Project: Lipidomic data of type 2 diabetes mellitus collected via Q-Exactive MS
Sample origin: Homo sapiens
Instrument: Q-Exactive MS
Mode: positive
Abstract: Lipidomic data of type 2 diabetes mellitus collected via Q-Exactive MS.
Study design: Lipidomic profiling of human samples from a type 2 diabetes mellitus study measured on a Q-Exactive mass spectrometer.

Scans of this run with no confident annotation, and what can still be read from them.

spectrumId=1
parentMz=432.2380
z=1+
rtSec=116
Mz 69.034 Int 699 C4H5O+
Mz 83.050 Int 272
Mz 85.029 Int 272
Mz 93.070 Int 483 C7H9+
Mz 105.070 Int 10000 C8H9+
Mz 106.073 Int 318
Mz 111.044 Int 239
Mz 119.050 Int 298
Mz 121.065 Int 2917 C8H9O+
Mz 129.055 Int 442 C6H9O3+
Mz 147.065 Int 414 C6H11O4+
Mz 267.122 Int 741
Mz 387.180 Int 1986
Mz 432.238 Int 622 precursor
Best ion formula, uncertain: C24H34NO6+.

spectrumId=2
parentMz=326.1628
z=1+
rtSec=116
Mz 57.071 Int 1777 C4H9+
Mz 99.045 Int 131 C5H7O2+
Mz 120.081 Int 367 C8H10N+
Mz 159.032 Int 613 C9H5NO2+•
Mz 160.016 Int 270
Mz 166.062 Int 282 C7H8N3O2+
Mz 180.102 Int 110 C10H14NO2+
Mz 181.086 Int 630 C8H11N3O2+•
Mz 182.089 Int 164
Mz 242.105 Int 1100 C12H12N5O+
Mz 243.089 Int 1311 C12H11N4O2+
Mz 252.089 Int 662 C13H10N5O+
Mz 262.143 Int 121
Mz 326.163 Int 10000 precursor
Likely formula C17H19N5O2 ([M+H]+, ion C17H20N5O2+).

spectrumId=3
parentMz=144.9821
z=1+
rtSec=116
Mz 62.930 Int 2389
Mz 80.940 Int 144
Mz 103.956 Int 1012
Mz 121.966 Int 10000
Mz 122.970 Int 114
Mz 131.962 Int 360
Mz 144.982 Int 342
Likely inorganic or metal-containing ion.

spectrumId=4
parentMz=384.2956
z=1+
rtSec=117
Mz 59.050 Int 201
Mz 59.061 Int 294
Mz 89.060 Int 208
Mz 118.065 Int 146
Mz 119.049 Int 161
Mz 119.073 Int 244
Mz 120.081 Int 10000
Mz 134.096 Int 373
Mz 146.060 Int 4351
Mz 178.086 Int 6543
Mz 180.102 Int 4114 C10H14NO2+
Mz 325.154 Int 212
Mz 353.150 Int 323
Mz 367.270 Int 180
Best ion formula, uncertain: C18H42NO7+. A better scan would help confirm this.

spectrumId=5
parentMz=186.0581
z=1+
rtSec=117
Mz 81.070 Int 117 C6H9+
Mz 84.960 Int 1454
Mz 88.022 Int 297 C3H6NS+
Mz 93.058 Int 370 C6H7N+•
Mz 102.970 Int 167
Mz 106.065 Int 1688 C7H8N+
Mz 109.102 Int 124
Mz 121.966 Int 414
Mz 125.107 Int 118
Mz 126.091 Int 475 C7H12NO+
Mz 130.159 Int 324
Mz 154.122 Int 250
Mz 168.048 Int 425 C8H10NOS+
Mz 186.058 Int 10000 precursor
Best ion formula, uncertain: C8H12NO2S+.

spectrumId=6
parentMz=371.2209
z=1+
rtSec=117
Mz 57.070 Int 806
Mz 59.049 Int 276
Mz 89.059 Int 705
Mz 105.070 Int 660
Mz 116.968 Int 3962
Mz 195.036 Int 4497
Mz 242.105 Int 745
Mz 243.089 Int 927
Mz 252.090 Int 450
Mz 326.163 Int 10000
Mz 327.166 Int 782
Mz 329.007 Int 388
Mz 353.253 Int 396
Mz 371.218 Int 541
Low-mass fragments fit 105.070 C8H9+, 57.070 C4H9+. Formula: undetermined. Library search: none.

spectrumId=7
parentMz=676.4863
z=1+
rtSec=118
Mz 57.071 Int 1135 C4H9+
Mz 59.050 Int 5576 C3H7O+
Mz 87.045 Int 1528 C4H7O2+
Mz 89.060 Int 10000 C4H9O2+
Mz 101.060 Int 834 C5H9O2+
Mz 101.097 Int 1649 C6H13O+
Mz 103.076 Int 2600 C5H11O2+
Mz 116.968 Int 901
Mz 133.086 Int 2734 C6H13O3+
Mz 145.122 Int 1538 C8H17O2+
Mz 147.101 Int 1268 C7H15O3+
Mz 159.138 Int 916 C9H19O2+
Mz 195.036 Int 1136
Mz 676.483 Int 2410 precursor
Likely formula C32H66O13 ([M+NH4]+, ion C32H70NO13+).
Possible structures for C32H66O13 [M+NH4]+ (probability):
CCCCOCCOCCOCCOCCOCCOCCOCCOCCOCCOCCOCCOCCOCCCC 30%
none of these 70%

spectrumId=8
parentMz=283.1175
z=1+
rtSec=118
Mz 69.034 Int 479 C4H5O+
Mz 83.050 Int 330
Mz 91.055 Int 359
Mz 109.101 Int 280
Mz 111.044 Int 323
Mz 119.049 Int 10000 C8H7O+
Mz 120.053 Int 559
Mz 129.055 Int 236
Mz 137.060 Int 233
Mz 137.096 Int 239
Mz 181.086 Int 575 C10H13O3+
Mz 224.201 Int 662
Mz 247.169 Int 265
Mz 251.081 Int 263
Best ion formula, uncertain: C14H19O6+. This spectrum alone may not be enough to confirm it.

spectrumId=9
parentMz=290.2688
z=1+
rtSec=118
Mz 57.071 Int 319 C4H9+
Mz 70.066 Int 660 C4H8N+
Mz 86.097 Int 74
Mz 88.076 Int 1221 C4H10NO+
Mz 102.092 Int 799 C5H12NO+
Mz 121.101 Int 155 C9H13+
Mz 149.060 Int 125
Mz 184.205 Int 68
Mz 228.232 Int 3804 C14H30NO+
Mz 229.236 Int 236
Mz 265.043 Int 171
Mz 267.059 Int 590
Mz 272.258 Int 244 C16H34NO2+
Mz 290.269 Int 10000 precursor
Likely 2-[decyl-[2-(2-hydroxyethoxy)ethyl]amino]ethanol, CCCCCCCCCCN(CCO)CCOCCO or a close isomer (C16H35NO3, [M+H]+).
Possible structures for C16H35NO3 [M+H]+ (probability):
2-[decyl-[2-(2-hydroxyethoxy)ethyl]amino]ethanol, CCCCCCCCCCN(CCO)CCOCCO 71%
none of these 29%

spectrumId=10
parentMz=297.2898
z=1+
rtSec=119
Mz 58.066 Int 3330 C3H8N+
Mz 67.055 Int 362 C5H7+
Mz 81.070 Int 672 C6H9+
Mz 84.081 Int 6519 C5H10N+
Mz 95.086 Int 581 C7H11+
Mz 109.102 Int 549 C8H13+
Mz 123.117 Int 3730 C9H15+
Mz 133.065 Int 659
Mz 158.154 Int 641 C9H20NO+
Mz 224.201 Int 2131 C14H26NO+
Mz 269.052 Int 374
Mz 279.232 Int 280
Mz 280.263 Int 1171
Mz 297.290 Int 10000 precursor
Tentatively N-(2,2,6,6-tetramethylpiperidin-4-yl)nonanamide, CCCCCCCCC(=O)NC1CC(C)(C)NC(C)(C)C1 (C18H36N2O, [M+H]+).
Possible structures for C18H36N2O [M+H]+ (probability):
N-(2,2,6,6-tetramethylpiperidin-4-yl)nonanamide, CCCCCCCCC(=O)NC1CC(C)(C)NC(C)(C)C1 64%
CC1(C)CC(OC2CC(C)(C)NC(C)(C)C2)CC(C)(C)N1 4%
none of these 32%

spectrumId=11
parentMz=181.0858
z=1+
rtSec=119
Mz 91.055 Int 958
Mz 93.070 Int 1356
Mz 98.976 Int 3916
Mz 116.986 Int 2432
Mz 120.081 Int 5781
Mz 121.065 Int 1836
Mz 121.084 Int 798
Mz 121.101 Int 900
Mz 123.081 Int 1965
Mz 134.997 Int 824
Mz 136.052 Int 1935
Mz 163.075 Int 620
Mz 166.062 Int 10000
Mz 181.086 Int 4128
Precursor loses C2H4O2 to 121.065. Low-mass fragments fit 123.081 C8H11O+, 121.101 C9H13+, 121.065 C8H9O+, 120.081 C8H10N+, 93.070 C7H9+, 91.055 C7H7+. Formula: undetermined. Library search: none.

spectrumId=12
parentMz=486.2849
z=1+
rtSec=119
Mz 57.071 Int 703 C4H9+
Mz 59.050 Int 1844 C3H7O+
Mz 83.086 Int 1606 C6H11+
Mz 89.060 Int 3137
Mz 100.112 Int 10000 C6H14N+
Mz 101.096 Int 1011 C6H13O+
Mz 103.076 Int 747 C5H11O2+
Mz 105.070 Int 620 C8H9+
Mz 111.092 Int 666
Mz 133.086 Int 605
Mz 145.122 Int 936 C8H17O2+
Mz 159.138 Int 738 C9H19O2+
Mz 203.164 Int 481 C11H23O3+
Mz 469.338 Int 959
Best ion formula, uncertain: C28H40NO6+. This spectrum alone may not be enough to confirm it.

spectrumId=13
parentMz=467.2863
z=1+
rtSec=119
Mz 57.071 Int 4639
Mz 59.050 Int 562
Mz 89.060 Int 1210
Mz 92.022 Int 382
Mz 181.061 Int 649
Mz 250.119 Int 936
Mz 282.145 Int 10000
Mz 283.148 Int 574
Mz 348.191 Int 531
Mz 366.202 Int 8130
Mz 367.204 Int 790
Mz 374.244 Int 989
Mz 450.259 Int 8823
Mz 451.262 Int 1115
Low-mass fragments fit 89.060 C4H9O2+, 59.050 C3H7O+. Formula: undetermined. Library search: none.

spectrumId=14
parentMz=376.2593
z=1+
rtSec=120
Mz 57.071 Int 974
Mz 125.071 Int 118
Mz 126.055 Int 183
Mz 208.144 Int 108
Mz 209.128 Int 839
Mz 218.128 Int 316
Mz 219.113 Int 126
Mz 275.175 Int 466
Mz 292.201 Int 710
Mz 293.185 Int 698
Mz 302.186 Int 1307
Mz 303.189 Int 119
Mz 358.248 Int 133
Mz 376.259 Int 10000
Ion formula C21H34N3O3+; adduct and structure open.

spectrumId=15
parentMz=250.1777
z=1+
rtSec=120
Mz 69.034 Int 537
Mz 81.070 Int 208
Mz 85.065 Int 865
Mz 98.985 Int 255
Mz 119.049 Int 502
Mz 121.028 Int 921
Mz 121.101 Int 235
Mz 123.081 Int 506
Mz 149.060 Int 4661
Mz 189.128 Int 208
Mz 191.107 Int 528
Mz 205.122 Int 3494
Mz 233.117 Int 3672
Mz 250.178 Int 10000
Ion formula C13H25NNaO2+; adduct and structure open. This ion alone may not settle the call. Some main peaks are unassigned, so the spectrum may be mixed.

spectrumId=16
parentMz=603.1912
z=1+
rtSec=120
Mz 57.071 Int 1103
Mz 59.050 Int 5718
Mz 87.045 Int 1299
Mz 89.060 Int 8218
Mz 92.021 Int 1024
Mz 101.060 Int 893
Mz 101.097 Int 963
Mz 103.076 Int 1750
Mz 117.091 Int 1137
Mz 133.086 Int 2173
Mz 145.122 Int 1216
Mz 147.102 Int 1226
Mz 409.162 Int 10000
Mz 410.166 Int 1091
Low-mass fragments fit 147.102 C7H15O3+, 145.122 C8H17O2+, 117.091 C6H13O2+, 103.076 C5H11O2+, 101.097 C6H13O+, 101.060 C5H9O2+, 89.060 C4H9O2+, 87.045 C4H7O2+, 57.071 C4H9+. Formula: undetermined. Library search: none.

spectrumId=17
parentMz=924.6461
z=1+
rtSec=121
Mz 73.029 Int 1037 C3H5O2+
Mz 87.044 Int 1752 C4H7O2+
Mz 87.081 Int 888 C5H11O+
Mz 89.060 Int 10000 C4H9O2+
Mz 101.060 Int 834 C5H9O2+
Mz 101.097 Int 1462 C6H13O+
Mz 103.076 Int 2032 C5H11O2+
Mz 133.086 Int 2957 C6H13O3+
Mz 145.122 Int 1561 C8H17O2+
Mz 147.102 Int 1170 C7H15O3+
Mz 159.138 Int 1619 C9H19O2+
Mz 177.112 Int 771 C8H17O4+
Mz 191.128 Int 769 C9H19O4+
Mz 924.646 Int 3462 precursor
Best ion formula, uncertain: C44H94NO18+.

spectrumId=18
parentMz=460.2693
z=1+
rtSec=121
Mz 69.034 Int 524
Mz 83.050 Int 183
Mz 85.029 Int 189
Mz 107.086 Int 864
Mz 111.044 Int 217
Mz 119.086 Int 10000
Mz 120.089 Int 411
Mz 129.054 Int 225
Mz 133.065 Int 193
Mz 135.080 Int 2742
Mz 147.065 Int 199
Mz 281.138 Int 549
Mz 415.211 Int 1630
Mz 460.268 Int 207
Candidate ion formulas, none certain: C26H38NO6+ 0.87. If C26H38NO6+: fragments: 415.211 C24H31O6+, 281.138 C15H21O5+, 135.080 C9H11O+, 119.086 C9H11+, 107.086 C8H11+, 69.034 C4H5O+. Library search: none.

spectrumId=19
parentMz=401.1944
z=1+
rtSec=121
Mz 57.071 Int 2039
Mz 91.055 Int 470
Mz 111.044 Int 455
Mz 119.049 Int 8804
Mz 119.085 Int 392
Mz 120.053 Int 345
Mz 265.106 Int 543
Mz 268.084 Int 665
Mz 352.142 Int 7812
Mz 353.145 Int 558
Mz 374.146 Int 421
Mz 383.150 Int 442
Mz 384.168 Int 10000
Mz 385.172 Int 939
Likely metal adduct ion.

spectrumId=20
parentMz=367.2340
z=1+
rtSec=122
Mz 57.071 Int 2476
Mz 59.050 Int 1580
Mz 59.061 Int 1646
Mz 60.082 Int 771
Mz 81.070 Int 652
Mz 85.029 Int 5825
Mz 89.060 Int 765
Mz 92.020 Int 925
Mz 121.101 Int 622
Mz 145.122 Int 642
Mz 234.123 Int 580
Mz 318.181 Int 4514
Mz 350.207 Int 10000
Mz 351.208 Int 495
Best ion formula, uncertain: C18H31N4O4+.

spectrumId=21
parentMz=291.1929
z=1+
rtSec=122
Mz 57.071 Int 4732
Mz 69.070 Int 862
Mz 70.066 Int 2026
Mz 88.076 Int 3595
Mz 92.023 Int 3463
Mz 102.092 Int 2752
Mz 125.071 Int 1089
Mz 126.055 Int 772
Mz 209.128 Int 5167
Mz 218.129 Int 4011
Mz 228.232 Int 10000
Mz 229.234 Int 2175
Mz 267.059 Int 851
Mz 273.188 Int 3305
Low-mass fragments fit 102.092 C5H12NO+, 88.076 C4H10NO+, 70.066 C4H8N+, 69.070 C5H9+. Formula: undetermined. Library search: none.

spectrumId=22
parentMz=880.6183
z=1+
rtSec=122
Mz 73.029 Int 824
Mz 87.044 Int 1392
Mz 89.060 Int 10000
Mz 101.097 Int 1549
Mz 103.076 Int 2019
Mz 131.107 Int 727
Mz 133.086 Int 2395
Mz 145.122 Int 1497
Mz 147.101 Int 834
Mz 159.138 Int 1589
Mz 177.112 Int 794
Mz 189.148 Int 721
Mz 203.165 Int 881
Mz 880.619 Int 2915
Low-mass fragments fit 159.138 C9H19O2+, 145.122 C8H17O2+, 133.086 C6H13O3+, 131.107 C7H15O2+, 103.076 C5H11O2+, 101.097 C6H13O+, 89.060 C4H9O2+, 87.044 C4H7O2+, 73.029 C3H5O2+. Formula: undetermined. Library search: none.

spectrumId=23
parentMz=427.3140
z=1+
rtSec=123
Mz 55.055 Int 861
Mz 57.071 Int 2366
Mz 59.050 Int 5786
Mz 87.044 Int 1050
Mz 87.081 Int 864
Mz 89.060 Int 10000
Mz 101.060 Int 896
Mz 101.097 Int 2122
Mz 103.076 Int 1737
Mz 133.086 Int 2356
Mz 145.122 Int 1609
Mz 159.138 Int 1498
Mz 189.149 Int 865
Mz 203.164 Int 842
Low-mass fragments fit 159.138 C9H19O2+, 133.086 C6H13O3+, 103.076 C5H11O2+, 101.097 C6H13O+, 101.060 C5H9O2+, 89.060 C4H9O2+, 87.081 C5H11O+, 87.044 C4H7O2+. Formula: undetermined. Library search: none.

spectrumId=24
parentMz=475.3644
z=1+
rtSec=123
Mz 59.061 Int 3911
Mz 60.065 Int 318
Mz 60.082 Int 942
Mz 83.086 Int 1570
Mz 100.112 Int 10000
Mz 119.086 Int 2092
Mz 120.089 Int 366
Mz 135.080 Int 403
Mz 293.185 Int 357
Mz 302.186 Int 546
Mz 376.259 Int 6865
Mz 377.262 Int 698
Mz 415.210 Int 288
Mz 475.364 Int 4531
Low-mass fragments fit 119.086 C9H11+, 100.112 C6H14N+, 83.086 C6H11+. Formula: undetermined. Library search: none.

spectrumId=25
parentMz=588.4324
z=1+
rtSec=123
Mz 55.055 Int 1083 C4H7+
Mz 57.071 Int 2573 C4H9+
Mz 59.050 Int 9434 C3H7O+
Mz 87.045 Int 1453 C4H7O2+
Mz 87.081 Int 1186 C5H11O+
Mz 89.060 Int 10000 C4H9O2+
Mz 101.097 Int 2563 C6H13O+
Mz 103.076 Int 3247 C5H11O2+
Mz 133.086 Int 2654 C6H13O3+
Mz 145.122 Int 1906 C8H17O2+
Mz 147.101 Int 958 C7H15O3+
Mz 159.138 Int 2905 C9H19O2+
Mz 571.405 Int 1126
Mz 588.431 Int 3035 precursor
Likely formula C28H58O11 ([M+NH4]+, ion C28H62NO11+).
Possible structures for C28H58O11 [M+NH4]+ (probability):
CCCCOCCOCCOCCOCCOCCOCCOCCOCCOCCOCCOCCCC 22%
none of these 78%

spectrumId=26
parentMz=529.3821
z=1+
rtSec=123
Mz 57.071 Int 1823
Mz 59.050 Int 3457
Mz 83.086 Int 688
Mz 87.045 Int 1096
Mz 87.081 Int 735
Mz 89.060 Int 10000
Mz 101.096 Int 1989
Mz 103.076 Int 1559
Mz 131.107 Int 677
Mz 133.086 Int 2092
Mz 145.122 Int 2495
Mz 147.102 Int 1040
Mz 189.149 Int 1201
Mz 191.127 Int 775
Low-mass fragments fit 147.102 C7H15O3+, 133.086 C6H13O3+, 131.107 C7H15O2+, 103.076 C5H11O2+, 101.096 C6H13O+, 89.060 C4H9O2+, 87.081 C5H11O+, 87.045 C4H7O2+, 83.086 C6H11+. Formula: undetermined. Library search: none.

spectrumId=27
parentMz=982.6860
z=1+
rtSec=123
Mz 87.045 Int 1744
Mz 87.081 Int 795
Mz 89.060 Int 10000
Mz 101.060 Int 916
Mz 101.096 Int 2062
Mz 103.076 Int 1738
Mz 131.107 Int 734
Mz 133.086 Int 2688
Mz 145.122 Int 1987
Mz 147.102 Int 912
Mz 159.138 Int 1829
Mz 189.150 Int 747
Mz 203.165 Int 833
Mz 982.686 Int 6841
Low-mass fragments fit 147.102 C7H15O3+, 145.122 C8H17O2+, 133.086 C6H13O3+, 131.107 C7H15O2+, 103.076 C5H11O2+, 101.096 C6H13O+, 101.060 C5H9O2+, 89.060 C4H9O2+, 87.081 C5H11O+, 87.045 C4H7O2+. Formula: undetermined. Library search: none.

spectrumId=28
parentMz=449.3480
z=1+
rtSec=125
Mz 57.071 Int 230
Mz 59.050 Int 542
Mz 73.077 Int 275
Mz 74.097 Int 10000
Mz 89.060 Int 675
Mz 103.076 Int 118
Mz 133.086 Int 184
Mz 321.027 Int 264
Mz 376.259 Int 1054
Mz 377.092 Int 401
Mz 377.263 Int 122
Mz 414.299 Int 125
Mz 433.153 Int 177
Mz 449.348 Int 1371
Low-mass fragments fit 89.060 C4H9O2+, 74.097 C4H12N+. Candidate ion formulas, none certain: C25H45N4O3+ 0.35. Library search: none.

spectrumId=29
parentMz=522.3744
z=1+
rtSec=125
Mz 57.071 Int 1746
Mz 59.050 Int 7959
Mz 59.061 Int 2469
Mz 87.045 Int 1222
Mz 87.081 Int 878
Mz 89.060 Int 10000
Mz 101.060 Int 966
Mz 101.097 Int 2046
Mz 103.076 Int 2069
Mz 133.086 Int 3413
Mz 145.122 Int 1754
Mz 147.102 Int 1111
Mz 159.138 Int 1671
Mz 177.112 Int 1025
Low-mass fragments fit 147.102 C7H15O3+, 133.086 C6H13O3+, 103.076 C5H11O2+, 101.097 C6H13O+, 101.060 C5H9O2+, 89.060 C4H9O2+, 87.081 C5H11O+, 87.045 C4H7O2+. Formula: undetermined. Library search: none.
